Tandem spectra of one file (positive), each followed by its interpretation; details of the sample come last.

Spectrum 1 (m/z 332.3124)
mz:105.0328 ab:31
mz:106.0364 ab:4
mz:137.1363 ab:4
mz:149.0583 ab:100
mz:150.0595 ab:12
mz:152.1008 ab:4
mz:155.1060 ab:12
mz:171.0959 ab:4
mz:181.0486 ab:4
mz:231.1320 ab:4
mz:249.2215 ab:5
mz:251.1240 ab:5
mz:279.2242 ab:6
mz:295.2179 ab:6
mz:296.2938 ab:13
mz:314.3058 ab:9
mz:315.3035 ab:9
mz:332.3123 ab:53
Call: Tentative composition C19H42NO3+. This scan alone may not settle the call. Elutes at 5.3 min.

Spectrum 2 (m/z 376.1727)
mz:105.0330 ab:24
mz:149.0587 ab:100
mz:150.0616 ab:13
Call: Likely Triethylene glycol dibenzoate, O=C(OCCOCCOCCOC(=O)c1ccccc1)c1ccccc1 (C20H22O6, [M+NH4]+). Likely class: Benzene and substituted derivatives. This scan alone may not settle the call. Estimated probability 0.83. Elutes at 5.4 min.
Assigned peaks: 105.0330 C7H5O+ benzoyl; 149.0587 C9H9O2+
Possible structures for C20H22O6 [M+NH4]+ (probability): 0.83 Triethylene glycol dibenzoate, O=C(OCCOCCOCCOC(=O)c1ccccc1)c1ccccc1; 0.17 not listed

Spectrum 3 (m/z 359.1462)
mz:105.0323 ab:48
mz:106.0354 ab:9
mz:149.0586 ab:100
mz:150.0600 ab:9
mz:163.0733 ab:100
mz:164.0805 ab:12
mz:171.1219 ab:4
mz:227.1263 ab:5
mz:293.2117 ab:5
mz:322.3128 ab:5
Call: Tentative composition C18H24NaO6+. Estimated probability 0.58. Elutes at 5.4 min.
Assigned peaks: 149.0586 C9H9O2+
Possible structures for C18H24O6 [M+Na]+ (probability): 0.23 2-[2-[2-(2-prop-2-ynoxyethoxy)ethoxy]ethoxy]ethyl benzoate, C#CCOCCOCCOCCOCCOC(=O)c1ccccc1; 0.77 not listed

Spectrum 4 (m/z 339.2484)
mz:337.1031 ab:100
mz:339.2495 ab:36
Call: Tentative composition C18H36NaO4+. This scan alone may not settle the call. Some main peaks are unassigned, so the spectrum may be mixed. Elutes at 5.4 min.

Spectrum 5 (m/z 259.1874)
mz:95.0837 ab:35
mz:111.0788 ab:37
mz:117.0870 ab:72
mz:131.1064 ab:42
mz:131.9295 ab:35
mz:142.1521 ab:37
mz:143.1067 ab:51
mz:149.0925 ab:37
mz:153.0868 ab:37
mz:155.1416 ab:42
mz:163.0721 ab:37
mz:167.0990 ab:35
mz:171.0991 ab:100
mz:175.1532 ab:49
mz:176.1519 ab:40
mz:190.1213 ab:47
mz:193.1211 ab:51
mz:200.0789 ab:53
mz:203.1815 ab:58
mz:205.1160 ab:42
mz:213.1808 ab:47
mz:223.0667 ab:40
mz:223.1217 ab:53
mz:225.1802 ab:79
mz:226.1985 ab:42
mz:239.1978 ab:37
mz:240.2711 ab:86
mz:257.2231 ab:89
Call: Tentative composition C14H27O4+. This scan alone may not settle the call. Elutes at 5.4 min.

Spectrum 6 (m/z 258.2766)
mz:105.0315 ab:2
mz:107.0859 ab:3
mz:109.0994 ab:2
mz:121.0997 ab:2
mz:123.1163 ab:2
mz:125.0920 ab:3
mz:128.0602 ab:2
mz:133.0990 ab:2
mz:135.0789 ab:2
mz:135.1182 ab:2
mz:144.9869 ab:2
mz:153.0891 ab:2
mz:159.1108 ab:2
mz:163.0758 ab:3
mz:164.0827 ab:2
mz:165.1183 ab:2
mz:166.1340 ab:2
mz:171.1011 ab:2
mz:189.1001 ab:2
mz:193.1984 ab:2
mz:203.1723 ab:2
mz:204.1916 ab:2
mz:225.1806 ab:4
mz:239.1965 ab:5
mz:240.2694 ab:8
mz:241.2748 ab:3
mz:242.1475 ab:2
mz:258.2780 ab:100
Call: Tentative composition C16H36NO+. This scan alone may not settle the call. Elutes at 5.5 min.

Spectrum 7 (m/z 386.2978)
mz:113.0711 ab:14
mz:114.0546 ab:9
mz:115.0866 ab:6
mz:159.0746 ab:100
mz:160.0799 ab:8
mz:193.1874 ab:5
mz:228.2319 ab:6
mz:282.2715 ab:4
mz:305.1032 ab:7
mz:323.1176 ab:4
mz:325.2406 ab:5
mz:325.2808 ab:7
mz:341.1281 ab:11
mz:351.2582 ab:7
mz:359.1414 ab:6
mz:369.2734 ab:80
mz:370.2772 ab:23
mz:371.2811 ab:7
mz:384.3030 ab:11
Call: Tentative composition C20H40N3O4+. This scan alone may not settle the call. Estimated probability 0.73. Elutes at 5.5 min.
Assigned peaks: 113.0711 C5H9N2O+; 114.0546 C5H8NO2+; 115.0866 C5H11N2O+; 159.0746 C6H11N2O3+; 228.2319 C14H30NO+; 325.2808 C19H37N2O2+ (loss of CH3NO2); 351.2582 C20H35N2O3+ (loss of H2O + NH3); 369.2734 C20H37N2O4+ (loss of NH3)

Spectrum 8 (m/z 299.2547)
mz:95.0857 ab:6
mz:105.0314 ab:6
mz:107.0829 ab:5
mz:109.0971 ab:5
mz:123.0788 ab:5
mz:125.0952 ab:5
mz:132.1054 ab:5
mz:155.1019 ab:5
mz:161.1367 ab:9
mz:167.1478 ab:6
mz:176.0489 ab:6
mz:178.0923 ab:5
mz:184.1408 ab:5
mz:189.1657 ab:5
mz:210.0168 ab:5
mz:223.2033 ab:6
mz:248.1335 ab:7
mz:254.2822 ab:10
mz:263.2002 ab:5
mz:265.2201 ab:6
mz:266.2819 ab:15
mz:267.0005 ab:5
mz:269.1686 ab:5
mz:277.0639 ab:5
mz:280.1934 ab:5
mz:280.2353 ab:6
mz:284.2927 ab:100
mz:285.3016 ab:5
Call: Tentative composition C18H35O3+. This scan alone may not settle the call. Some main peaks are unassigned, so the spectrum may be mixed. Elutes at 5.5 min.

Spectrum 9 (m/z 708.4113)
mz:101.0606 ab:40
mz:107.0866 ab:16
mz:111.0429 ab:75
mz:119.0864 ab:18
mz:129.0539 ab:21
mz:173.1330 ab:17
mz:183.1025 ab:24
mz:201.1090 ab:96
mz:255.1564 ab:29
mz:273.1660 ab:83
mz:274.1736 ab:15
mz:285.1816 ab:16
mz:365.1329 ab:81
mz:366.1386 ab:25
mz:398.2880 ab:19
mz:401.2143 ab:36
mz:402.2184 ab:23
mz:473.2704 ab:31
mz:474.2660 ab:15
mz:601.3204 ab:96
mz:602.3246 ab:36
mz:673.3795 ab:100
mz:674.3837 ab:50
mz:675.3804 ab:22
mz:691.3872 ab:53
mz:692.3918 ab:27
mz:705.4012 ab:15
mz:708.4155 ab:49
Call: Tentative composition C34H62NO14+. Estimated probability 0.82. Elutes at 5.5 min.
Assigned peaks: 101.0606 C5H9O2+; 107.0866 C8H11+; 111.0429 C6H7O2+; 119.0864 C9H11+; 129.0539 C6H9O3+; 173.1330 C13H17+; 201.1090 C10H17O4+; 255.1564 C14H23O4+; 273.1660 C14H25O5+; 285.1816 C19H25O2+; 398.2880 C22H40NO5+; 401.2143 C20H33O8+; 473.2704 C24H41O9+; 474.2660 C23H40NO9+; 673.3795 C34H57O13+ (loss of H2O + NH3); 691.3872 C34H59O14+ (loss of NH3); 708.4155 precursor

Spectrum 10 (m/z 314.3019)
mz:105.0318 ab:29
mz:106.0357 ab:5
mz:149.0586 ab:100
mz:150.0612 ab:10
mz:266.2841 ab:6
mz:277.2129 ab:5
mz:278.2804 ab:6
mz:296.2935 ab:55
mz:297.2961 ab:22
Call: Composition C19H40NO2+; not identified further. Elutes at 5.5 min.

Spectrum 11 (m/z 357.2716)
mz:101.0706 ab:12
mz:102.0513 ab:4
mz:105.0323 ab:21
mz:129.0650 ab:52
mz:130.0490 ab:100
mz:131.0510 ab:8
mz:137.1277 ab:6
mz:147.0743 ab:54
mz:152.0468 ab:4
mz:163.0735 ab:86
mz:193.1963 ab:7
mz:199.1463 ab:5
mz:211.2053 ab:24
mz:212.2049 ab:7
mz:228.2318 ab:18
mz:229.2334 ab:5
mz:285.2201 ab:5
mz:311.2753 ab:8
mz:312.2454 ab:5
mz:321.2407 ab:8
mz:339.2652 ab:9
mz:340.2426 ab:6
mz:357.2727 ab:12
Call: [M+H]+ of C19H36N2O4; a weak lead is Gln-C14:0, CCCCCCCCCCCCCC(=O)NC(CCC(N)=O)C(=O)O or something close to it. This scan alone may not settle the call. Estimated probability 0.52. Elutes at 5.6 min.
Assigned peaks: 101.0706 C4H9N2O+; 105.0323 C7H5O+; 129.0650 C5H9N2O2+; 130.0490 C5H8NO3+; 147.0743 C5H11N2O3+; 163.0735 C10H11O2+; 193.1963 C14H25+; 211.2053 C14H27O+; 228.2318 C14H30NO+; 339.2652 C19H35N2O3+ (loss of H2O); 340.2426 C19H34NO4+ (loss of NH3); 357.2727 precursor
Possible structures for C19H36N2O4 [M+H]+ (probability): 0.15 Gln-C14:0, CCCCCCCCCCCCCC(=O)NC(CCC(N)=O)C(=O)O; 0.03 5-amino-5-oxo-4-(tetradecanoylamino)pentanoic acid, CCCCCCCCCCCCCC(=O)NC(CCC(=O)O)C(N)=O; 0.82 not listed

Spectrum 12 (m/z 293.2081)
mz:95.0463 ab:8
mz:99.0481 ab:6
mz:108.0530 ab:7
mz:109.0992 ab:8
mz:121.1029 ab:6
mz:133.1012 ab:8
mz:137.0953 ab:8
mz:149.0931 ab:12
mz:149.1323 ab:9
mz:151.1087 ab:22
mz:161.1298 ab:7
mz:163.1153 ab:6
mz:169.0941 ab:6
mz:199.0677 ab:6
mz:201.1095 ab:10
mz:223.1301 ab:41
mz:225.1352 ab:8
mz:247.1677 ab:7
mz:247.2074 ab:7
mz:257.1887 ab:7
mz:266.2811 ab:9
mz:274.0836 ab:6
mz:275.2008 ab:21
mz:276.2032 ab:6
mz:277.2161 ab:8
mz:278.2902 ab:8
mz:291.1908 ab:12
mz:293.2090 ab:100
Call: Tentative composition C18H29O3+. This scan alone may not settle the call. Elutes at 5.6 min.

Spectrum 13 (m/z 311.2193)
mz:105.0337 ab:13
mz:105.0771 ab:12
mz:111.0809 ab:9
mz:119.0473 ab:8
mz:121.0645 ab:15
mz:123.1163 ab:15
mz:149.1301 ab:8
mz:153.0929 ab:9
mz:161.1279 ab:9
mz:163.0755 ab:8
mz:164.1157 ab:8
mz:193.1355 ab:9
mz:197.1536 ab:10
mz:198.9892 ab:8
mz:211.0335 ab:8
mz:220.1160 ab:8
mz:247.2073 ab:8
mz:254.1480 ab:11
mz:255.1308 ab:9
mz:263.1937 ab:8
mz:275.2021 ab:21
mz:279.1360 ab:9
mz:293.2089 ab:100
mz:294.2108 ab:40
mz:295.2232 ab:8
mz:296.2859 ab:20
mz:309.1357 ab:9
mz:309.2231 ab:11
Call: Tentative composition C18H31O4+. This scan alone may not settle the call. Estimated probability 0.86. Elutes at 5.7 min.
Assigned peaks: 105.0337 C7H5O+; 111.0809 C7H11O+; 119.0473 C8H7O+; 121.0645 C8H9O+; 123.1163 C9H15+; 149.1301 C11H17+; 163.0755 C10H11O2+; 197.1536 C12H21O2+; 275.2021 C18H27O2+ (loss of 2 H2O); 293.2089 C18H29O3+ (loss of H2O)

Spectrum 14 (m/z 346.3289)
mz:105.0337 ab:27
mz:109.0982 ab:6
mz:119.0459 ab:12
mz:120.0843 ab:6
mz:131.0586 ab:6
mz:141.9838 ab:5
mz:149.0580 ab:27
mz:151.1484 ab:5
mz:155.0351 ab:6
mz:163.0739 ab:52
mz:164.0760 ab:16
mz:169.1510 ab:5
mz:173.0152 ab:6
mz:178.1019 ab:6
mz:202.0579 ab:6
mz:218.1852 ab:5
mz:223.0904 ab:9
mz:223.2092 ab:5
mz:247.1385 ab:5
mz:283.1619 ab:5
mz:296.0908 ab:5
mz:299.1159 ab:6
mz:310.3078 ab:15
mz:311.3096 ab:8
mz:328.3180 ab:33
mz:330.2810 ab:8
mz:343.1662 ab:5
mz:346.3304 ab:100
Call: Tentative composition C20H44NO3+. This scan alone may not settle the call. Elutes at 5.7 min.

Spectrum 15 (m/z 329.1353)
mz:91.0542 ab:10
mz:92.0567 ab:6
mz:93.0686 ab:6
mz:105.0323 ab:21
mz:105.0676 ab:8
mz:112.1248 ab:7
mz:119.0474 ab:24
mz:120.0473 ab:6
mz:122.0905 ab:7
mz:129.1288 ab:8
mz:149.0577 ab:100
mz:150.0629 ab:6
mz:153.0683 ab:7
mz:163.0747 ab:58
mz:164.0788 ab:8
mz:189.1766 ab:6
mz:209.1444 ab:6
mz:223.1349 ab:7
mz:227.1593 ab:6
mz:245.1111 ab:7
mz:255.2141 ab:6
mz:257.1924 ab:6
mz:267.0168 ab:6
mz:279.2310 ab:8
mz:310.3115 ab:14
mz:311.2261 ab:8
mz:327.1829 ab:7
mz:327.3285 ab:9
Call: Tentative composition C19H21O5+. This scan alone may not settle the call. Estimated probability 0.80. Elutes at 5.7 min.
Assigned peaks: 91.0542 C7H7+; 93.0686 C7H9+; 105.0323 C7H5O+; 105.0676 C8H9+; 119.0474 C8H7O+; 149.0577 C9H9O2+; 153.0683 C12H9+; 163.0747 C10H11O2+

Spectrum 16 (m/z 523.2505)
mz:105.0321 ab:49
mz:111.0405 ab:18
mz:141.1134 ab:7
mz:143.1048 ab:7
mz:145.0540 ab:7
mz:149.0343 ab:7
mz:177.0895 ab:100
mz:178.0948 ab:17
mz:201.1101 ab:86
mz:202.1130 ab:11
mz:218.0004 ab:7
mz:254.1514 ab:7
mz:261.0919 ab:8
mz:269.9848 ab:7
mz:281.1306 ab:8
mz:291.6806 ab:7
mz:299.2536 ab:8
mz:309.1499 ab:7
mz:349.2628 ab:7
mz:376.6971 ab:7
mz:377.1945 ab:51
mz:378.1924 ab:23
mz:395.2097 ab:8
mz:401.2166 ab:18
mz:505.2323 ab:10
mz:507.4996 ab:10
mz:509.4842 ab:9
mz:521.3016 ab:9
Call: Tentative composition C27H39O10+. This scan alone may not settle the call. Estimated probability 0.79. Elutes at 5.7 min.
Assigned peaks: 105.0321 C7H5O+; 143.1048 C8H15O2+; 177.0895 C11H13O2+; 201.1101 C10H17O4+; 261.0919 C18H13O2+; 281.1306 C22H17+; 309.1499 C13H25O8+; 377.1945 C21H29O6+; 401.2166 C20H33O8+

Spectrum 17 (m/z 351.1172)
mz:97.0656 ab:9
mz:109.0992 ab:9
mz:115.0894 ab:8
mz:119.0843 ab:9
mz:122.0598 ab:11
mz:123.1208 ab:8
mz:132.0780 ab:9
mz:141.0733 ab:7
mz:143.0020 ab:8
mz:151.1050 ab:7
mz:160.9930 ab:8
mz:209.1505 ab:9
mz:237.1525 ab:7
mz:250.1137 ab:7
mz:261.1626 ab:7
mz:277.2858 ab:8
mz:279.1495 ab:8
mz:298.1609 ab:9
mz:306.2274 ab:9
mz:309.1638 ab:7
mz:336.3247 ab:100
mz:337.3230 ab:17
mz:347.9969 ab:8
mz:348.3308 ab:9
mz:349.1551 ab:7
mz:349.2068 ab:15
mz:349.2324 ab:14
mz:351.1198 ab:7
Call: Composition C19H20NaO5+; not identified further. Another ion of the same compound would help confirm this. Some main peaks are unassigned, so the spectrum may be mixed. Elutes at 5.7 min.

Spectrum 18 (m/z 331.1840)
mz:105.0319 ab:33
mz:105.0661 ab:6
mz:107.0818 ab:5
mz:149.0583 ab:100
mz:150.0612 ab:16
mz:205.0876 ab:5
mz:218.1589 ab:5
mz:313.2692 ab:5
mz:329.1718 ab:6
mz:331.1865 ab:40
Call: Tentative composition C18H28NaO4+. This scan alone may not settle the call. Estimated probability 0.68. Elutes at 5.7 min.
Possible structures for C18H28O4 [M+Na]+ (probability): 0.24 2-(2-heptoxyethoxy)ethyl benzoate, CCCCCCCOCCOCCOC(=O)c1ccccc1; 0.76 not listed

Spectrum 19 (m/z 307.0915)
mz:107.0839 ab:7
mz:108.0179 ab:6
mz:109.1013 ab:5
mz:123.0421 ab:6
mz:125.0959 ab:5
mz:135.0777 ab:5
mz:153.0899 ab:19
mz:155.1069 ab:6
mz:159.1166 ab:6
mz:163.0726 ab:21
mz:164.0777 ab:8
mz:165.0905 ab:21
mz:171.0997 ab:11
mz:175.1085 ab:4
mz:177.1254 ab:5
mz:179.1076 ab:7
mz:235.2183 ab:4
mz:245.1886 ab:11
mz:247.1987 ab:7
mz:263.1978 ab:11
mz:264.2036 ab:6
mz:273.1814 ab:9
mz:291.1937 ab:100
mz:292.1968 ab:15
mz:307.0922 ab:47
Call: Tentative composition C17H16NaO4+. Some main peaks are unassigned, so the spectrum may be mixed. Elutes at 5.8 min.

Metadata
Sample origin: Homo sapiens
Acquired on: maXis
Material: skin swab
Project: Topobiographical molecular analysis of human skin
